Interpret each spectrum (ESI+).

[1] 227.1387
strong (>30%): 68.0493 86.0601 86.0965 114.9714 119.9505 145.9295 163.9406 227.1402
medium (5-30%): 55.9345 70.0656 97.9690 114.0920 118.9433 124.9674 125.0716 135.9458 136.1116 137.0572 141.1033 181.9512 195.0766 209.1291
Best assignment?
Ion formula C11H19N2O3+; adduct and structure open. tR 5.1 min.

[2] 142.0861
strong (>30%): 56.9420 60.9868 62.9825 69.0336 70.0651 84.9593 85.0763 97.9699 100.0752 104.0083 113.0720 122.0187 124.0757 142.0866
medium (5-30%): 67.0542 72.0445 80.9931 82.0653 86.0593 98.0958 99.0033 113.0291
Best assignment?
Ion C7H12NO2+, likely [M+H]+ of C7H11NO2; structure open. tR 4.9 min.

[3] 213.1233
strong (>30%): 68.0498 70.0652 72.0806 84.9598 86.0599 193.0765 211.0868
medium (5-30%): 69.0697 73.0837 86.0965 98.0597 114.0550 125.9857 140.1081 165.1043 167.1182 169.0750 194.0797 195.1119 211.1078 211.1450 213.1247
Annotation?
Ion C10H17N2O3+, likely [M+H]+ of C10H16N2O3; structure open. Estimated probability 0.99. tR 4.9 min.
Peaks: 213.1247: precursor; 167.1182: C9H15N2O+ loss of CH2O2; 140.1081: C8H14NO+ loss of C2H3NO2; 114.0550: C5H8NO2+ loss of C5H9NO; 98.0597: C5H8NO+; 86.0965: C5H12N+; 86.0599: C4H8NO+; 72.0806: C4H10N+; 70.0652: C4H8N+; 69.0697: C5H9+; 68.0498: C4H6N+
Chance of each structure for C10H16N2O3 [M+H]+: 0.08 CC(C)C1NC(=O)C2C(O)CCN2C1=O; 0.05 CC(C)C1NC(=O)C2CC(O)CN2C1=O; 0.03 CC(C)C1N=C(O)C2CCC(O)N2C1=O (in silico); 0.84 not listed

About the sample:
Source: Pseudomonas aurantiaca
Mass spectrometer: maXis
Preparation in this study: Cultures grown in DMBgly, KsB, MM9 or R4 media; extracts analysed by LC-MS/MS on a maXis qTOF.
Strain: PB-St2
Medium: KsB
Project: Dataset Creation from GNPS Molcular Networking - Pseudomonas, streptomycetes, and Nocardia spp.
